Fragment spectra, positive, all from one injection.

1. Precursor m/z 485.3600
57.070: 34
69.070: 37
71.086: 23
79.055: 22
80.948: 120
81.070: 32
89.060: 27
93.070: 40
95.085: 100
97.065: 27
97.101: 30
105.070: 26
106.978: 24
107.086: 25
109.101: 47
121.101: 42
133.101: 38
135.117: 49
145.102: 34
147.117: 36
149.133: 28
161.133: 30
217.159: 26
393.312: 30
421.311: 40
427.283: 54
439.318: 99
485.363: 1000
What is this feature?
Losses from the precursor: C2H6O to 439.318. Fragments with one fitting formula: 161.133 C12H17+, 149.133 C11H17+, 147.117 C11H15+, 145.102 C11H13+, 135.117 C10H15+, 133.101 C10H13+, 121.101 C9H13+, 109.101 C8H13+, 107.086 C8H11+, 105.070 C8H9+, 97.101 C7H13+, 95.085 C7H11+, 93.070 C7H9+, 89.060 C4H9O2+, 81.070 C6H9+, 79.055 C6H7+, 71.086 C5H11+, 69.070 C5H9+, 57.070 C4H9+. No formula scored well. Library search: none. Elutes at 5.2 min.

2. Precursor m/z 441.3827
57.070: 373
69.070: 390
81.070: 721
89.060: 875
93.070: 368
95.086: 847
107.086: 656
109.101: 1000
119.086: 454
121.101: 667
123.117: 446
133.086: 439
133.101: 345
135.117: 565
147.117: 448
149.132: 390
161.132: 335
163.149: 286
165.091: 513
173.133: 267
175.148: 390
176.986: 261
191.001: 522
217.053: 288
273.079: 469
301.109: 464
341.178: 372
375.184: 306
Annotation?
Fragments with one fitting formula: 173.133 C13H17+, 163.149 C12H19+, 161.132 C12H17+, 149.132 C11H17+, 147.117 C11H15+, 135.117 C10H15+, 133.101 C10H13+, 123.117 C9H15+, 121.101 C9H13+, 119.086 C9H11+, 109.101 C8H13+, 107.086 C8H11+, 95.086 C7H11+, 93.070 C7H9+, 89.060 C4H9O2+, 81.070 C6H9+, 69.070 C5H9+, 57.070 C4H9+. No formula scored well. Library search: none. Elutes at 5.4 min.

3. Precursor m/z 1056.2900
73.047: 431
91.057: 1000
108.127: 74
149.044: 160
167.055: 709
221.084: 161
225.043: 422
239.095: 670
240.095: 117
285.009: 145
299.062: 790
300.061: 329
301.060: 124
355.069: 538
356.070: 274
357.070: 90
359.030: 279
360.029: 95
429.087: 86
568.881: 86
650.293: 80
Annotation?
Likely siloxane background ion. (p = 0.95). Elutes at 7.5 min.

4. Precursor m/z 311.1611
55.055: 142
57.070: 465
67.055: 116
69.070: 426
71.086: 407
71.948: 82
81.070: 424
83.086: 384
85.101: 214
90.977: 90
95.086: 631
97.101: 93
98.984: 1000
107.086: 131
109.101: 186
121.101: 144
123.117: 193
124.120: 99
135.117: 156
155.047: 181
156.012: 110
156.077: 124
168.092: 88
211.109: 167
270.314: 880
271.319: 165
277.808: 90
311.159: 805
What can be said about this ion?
Best ion formula, uncertain: C15H23N2O5+. This spectrum alone may not be enough to confirm it. (p = 0.72). Elutes at 5.2 min.
Peak assignments: m/z 55.055 C4H7+; m/z 57.070 C4H9+; m/z 67.055 C5H7+; m/z 69.070 C5H9+; m/z 71.086 C5H11+; m/z 81.070 C6H9+; m/z 83.086 C6H11+; m/z 85.101 C6H13+; m/z 95.086 C7H11+; m/z 97.101 C7H13+; m/z 107.086 C8H11+; m/z 109.101 C8H13+; m/z 121.101 C9H13+; m/z 123.117 C9H15+; m/z 135.117 C10H15+; m/z 211.109 C10H15N2O3+; m/z 311.159 precursor

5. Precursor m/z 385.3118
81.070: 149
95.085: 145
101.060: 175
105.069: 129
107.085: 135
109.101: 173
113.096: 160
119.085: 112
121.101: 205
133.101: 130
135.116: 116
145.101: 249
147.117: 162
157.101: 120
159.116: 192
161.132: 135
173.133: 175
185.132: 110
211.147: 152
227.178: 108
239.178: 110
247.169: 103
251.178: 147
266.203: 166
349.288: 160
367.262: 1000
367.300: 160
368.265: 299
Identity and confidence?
Best ion formula, uncertain: C26H41O2+. A better scan would help confirm this. (p = 0.86). Elutes at 4.4 min.
Peak assignments: m/z 81.070 C6H9+; m/z 95.085 C7H11+; m/z 101.060 C5H9O2+; m/z 105.069 C8H9+; m/z 107.085 C8H11+; m/z 109.101 C8H13+; m/z 113.096 C7H13O+; m/z 119.085 C9H11+; m/z 121.101 C9H13+; m/z 133.101 C10H13+; m/z 135.116 C10H15+; m/z 145.101 C11H13+; m/z 147.117 C11H15+; m/z 157.101 C12H13+; m/z 159.116 C12H15+; m/z 161.132 C12H17+; m/z 173.133 C13H17+; m/z 185.132 C14H17+; m/z 211.147 C16H19+; m/z 227.178 C17H23+; m/z 239.178 C18H23+; m/z 247.169 C16H23O2+; m/z 266.203 C20H26+•; m/z 349.288 C26H37+ (2 H2O lost); m/z 367.300 C26H39O+ (H2O lost)

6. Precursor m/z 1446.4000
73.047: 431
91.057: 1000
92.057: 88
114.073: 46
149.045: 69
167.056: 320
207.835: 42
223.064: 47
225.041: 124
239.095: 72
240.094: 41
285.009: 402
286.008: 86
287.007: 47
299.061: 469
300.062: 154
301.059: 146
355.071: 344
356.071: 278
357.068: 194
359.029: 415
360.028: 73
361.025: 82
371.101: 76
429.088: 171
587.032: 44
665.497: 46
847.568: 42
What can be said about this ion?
Likely siloxane background ion. (p = 0.95). Elutes at 6.3 min.

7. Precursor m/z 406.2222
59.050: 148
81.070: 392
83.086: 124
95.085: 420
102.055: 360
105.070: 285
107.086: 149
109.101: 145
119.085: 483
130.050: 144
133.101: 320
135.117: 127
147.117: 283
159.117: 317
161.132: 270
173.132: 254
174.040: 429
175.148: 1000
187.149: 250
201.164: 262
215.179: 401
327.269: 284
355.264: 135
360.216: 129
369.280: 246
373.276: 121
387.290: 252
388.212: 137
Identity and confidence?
Best ion formula, uncertain: C22H32NO6+. (p = 0.76). Elutes at 5.2 min.
Peak assignments: m/z 59.050 C3H7O+; m/z 81.070 C6H9+; m/z 83.086 C6H11+; m/z 95.085 C7H11+; m/z 102.055 C4H8NO2+; m/z 105.070 C8H9+; m/z 107.086 C8H11+; m/z 109.101 C8H13+; m/z 119.085 C9H11+; m/z 130.050 C5H8NO3+; m/z 133.101 C10H13+; m/z 135.117 C10H15+; m/z 147.117 C11H15+; m/z 159.117 C12H15+; m/z 161.132 C12H17+; m/z 173.132 C13H17+; m/z 174.040 C6H8NO5+; m/z 175.148 C13H19+; m/z 187.149 C14H19+; m/z 201.164 C15H21+; m/z 215.179 C16H23+; m/z 360.216 C21H30NO4+ (CH2O2 lost); m/z 388.212 C22H30NO5+ (H2O lost)

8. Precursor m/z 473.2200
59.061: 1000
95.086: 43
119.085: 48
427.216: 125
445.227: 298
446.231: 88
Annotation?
Losses from the precursor: CO to 445.227, CH2O2 to 427.216. Fragments with one fitting formula: 59.061 C2H7N2+. No formula scored well. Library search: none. Elutes at 4.8 min.

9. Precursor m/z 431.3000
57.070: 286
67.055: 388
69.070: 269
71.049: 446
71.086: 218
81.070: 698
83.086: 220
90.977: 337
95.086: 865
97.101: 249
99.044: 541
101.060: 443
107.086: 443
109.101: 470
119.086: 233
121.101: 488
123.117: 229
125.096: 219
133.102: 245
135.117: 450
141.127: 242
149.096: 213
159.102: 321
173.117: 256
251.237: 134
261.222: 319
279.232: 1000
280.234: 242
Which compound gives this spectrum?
Losses from the precursor: C6H12O6 to 251.237. Candidate ion formulas, none certain: C23H43O7+ 0.50. The first would be C23H42O7 as [M+H]+. Under C23H43O7+: main product ions: 279.232 C18H31O2+, 251.237 C17H31O+, 173.117 C9H17O3+, 159.102 C8H15O3+, 149.096 C10H13O+, 141.127 C9H17O+, 135.117 C10H15+, 133.102 C10H13+, 125.096 C8H13O+, 123.117 C9H15+, 121.101 C9H13+, 119.086 C9H11+, 109.101 C8H13+, 107.086 C8H11+, 101.060 C5H9O2+, 99.044 C5H7O2+, 97.101 C7H13+, 95.086 C7H11+, 83.086 C6H11+, 81.070 C6H9+, 71.086 C5H11+, 71.049 C4H7O+, 69.070 C5H9+, 67.055 C5H7+, 57.070 C4H9+. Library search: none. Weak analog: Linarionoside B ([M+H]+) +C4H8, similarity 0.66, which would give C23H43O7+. Elutes at 5.1 min.

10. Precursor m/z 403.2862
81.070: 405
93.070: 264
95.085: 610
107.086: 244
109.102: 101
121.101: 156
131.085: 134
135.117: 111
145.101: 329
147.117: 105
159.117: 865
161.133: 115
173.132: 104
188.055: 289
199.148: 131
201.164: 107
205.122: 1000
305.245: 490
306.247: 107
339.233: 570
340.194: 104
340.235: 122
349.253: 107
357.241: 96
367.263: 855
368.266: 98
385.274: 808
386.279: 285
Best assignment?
Best ion formula, uncertain: C25H39O4+. A better scan would help confirm this. (p = 0.82). Elutes at 4.4 min.
Peak assignments: m/z 81.070 C6H9+; m/z 93.070 C7H9+; m/z 95.085 C7H11+; m/z 107.086 C8H11+; m/z 109.102 C8H13+; m/z 121.101 C9H13+; m/z 131.085 C10H11+; m/z 135.117 C10H15+; m/z 145.101 C11H13+; m/z 147.117 C11H15+; m/z 159.117 C12H15+; m/z 161.133 C12H17+; m/z 173.132 C13H17+; m/z 199.148 C15H19+; m/z 201.164 C15H21+; m/z 205.122 C13H17O2+; m/z 339.233 C23H31O2+ (C2H8O2 lost); m/z 349.253 C25H33O+ (3 H2O lost); m/z 357.241 C23H33O3+ (C2H6O lost); m/z 367.263 C25H35O2+ (2 H2O lost); m/z 385.274 C25H37O3+ (H2O lost)

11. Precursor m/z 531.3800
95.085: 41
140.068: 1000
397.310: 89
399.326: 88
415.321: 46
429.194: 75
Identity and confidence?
Best ion formula, uncertain: C31H51N2O5+. Some main peaks are unassigned, so the spectrum may be mixed. Elutes at 4.9 min.

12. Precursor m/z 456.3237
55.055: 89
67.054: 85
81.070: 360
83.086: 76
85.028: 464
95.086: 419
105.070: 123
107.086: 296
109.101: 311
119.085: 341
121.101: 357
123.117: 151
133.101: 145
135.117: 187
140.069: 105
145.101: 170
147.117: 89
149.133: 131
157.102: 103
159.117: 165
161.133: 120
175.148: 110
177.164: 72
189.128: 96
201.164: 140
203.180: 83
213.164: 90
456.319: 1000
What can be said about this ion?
Fragments with one fitting formula: 161.133 C12H17+, 159.117 C12H15+, 157.102 C12H13+, 149.133 C11H17+, 147.117 C11H15+, 145.101 C11H13+, 135.117 C10H15+, 133.101 C10H13+, 123.117 C9H15+, 121.101 C9H13+, 119.085 C9H11+, 109.101 C8H13+, 107.086 C8H11+, 105.070 C8H9+, 95.086 C7H11+, 85.028 C4H5O2+, 83.086 C6H11+, 81.070 C6H9+, 67.054 C5H7+, 55.055 C4H7+. Candidate ion formulas, none certain: C25H47NO4P+ 0.21. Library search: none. Elutes at 4.5 min.

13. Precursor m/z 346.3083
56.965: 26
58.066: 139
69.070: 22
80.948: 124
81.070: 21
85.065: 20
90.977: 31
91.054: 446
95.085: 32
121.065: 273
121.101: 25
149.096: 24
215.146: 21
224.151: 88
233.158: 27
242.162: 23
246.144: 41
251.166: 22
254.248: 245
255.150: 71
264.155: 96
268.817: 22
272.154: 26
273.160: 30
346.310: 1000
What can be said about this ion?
[M]+ of C23H40NO; probably CC(=O)CCCCCCCCCCCC[N+](C)(C)Cc1ccccc1 or a near isomer. Likely class: Benzene and substituted derivatives. (p = 0.76). Elutes at 4.5 min.
Peak assignments: m/z 58.066 C3H8N+; m/z 69.070 C5H9+; m/z 81.070 C6H9+; m/z 85.065 C5H9O+; m/z 91.054 C7H7+; m/z 95.085 C7H11+; m/z 121.065 C8H9O+; m/z 121.101 C9H13+; m/z 149.096 C10H13O+; m/z 254.248 C16H32NO+ (C7H8 lost); m/z 346.310 precursor
Possible structures for C23H40NO [M]+ (probability): 76% CC(=O)CCCCCCCCCCCC[N+](C)(C)Cc1ccccc1; 24% not listed

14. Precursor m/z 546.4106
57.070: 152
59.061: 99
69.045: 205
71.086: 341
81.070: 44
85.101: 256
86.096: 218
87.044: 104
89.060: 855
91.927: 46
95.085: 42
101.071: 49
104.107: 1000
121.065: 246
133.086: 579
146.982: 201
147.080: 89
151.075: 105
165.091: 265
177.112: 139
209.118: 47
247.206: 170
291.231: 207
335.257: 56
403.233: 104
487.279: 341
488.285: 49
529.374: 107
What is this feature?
Fragments with one fitting formula: 104.107 C5H14NO+, 89.060 C4H9O2+, 87.044 C4H7O2+, 86.096 C5H12N+, 85.101 C6H13+, 71.086 C5H11+, 69.045 C3H5N2+, 59.061 C2H7N2+, 57.070 C4H9+. No formula scored well. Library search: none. Elutes at 5.4 min.

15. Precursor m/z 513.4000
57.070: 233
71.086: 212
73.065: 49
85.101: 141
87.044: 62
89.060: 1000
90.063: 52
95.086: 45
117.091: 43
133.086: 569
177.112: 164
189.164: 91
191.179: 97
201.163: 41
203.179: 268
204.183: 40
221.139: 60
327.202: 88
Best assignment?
Fragments with one fitting formula: 89.060 C4H9O2+, 87.044 C4H7O2+, 85.101 C6H13+, 71.086 C5H11+, 57.070 C4H9+. No formula scored well. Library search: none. Elutes at 5.5 min.

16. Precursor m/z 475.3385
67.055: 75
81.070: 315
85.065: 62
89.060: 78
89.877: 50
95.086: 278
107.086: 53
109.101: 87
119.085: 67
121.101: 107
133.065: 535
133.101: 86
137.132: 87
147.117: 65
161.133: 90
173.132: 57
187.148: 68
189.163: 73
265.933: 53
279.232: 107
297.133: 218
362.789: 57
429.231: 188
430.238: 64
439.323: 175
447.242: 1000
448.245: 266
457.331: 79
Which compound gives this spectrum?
Fragments with one fitting formula: 173.132 C13H17+, 161.133 C12H17+, 147.117 C11H15+, 133.101 C10H13+, 121.101 C9H13+, 119.085 C9H11+, 109.101 C8H13+, 107.086 C8H11+, 95.086 C7H11+, 89.060 C4H9O2+, 81.070 C6H9+, 67.055 C5H7+. No formula scored well. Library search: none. Elutes at 4.6 min.

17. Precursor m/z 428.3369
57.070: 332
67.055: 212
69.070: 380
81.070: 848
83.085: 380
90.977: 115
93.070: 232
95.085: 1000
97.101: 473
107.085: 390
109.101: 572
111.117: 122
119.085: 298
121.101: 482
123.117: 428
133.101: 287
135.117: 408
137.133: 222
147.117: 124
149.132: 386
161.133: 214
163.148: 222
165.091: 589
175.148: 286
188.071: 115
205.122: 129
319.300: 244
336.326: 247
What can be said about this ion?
The ion is C24H46NO5+. A better scan would help confirm this. (p = 0.91). Elutes at 5.5 min.
Peak assignments: m/z 57.070 C4H9+; m/z 67.055 C5H7+; m/z 69.070 C5H9+; m/z 81.070 C6H9+; m/z 83.085 C6H11+; m/z 93.070 C7H9+; m/z 95.085 C7H11+; m/z 97.101 C7H13+; m/z 107.085 C8H11+; m/z 109.101 C8H13+; m/z 111.117 C8H15+; m/z 119.085 C9H11+; m/z 121.101 C9H13+; m/z 123.117 C9H15+; m/z 133.101 C10H13+; m/z 135.117 C10H15+; m/z 137.133 C10H17+; m/z 147.117 C11H15+; m/z 149.132 C11H17+; m/z 161.133 C12H17+; m/z 163.148 C12H19+; m/z 165.091 C10H13O2+; m/z 175.148 C13H19+; m/z 205.122 C13H17O2+; m/z 319.300 C22H39O+; m/z 336.326 C22H42NO+ (C2H4O4 lost)

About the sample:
Source: Mus musculus
Mass spectrometer: Q Exactive
Preparation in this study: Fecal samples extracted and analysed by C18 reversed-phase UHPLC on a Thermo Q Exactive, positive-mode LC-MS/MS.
Sample metadata: strain: C57BL/6N; method: C18 RP UHPLC, Q Exactive, positive mode; material: feces; time: day 4 of sleep disruption; medium: high-fat diet; treatment: sleep disruption; latitude and longitude as deposited: 42.06 N, 87.67 W
Data set: ONR MouseStudy
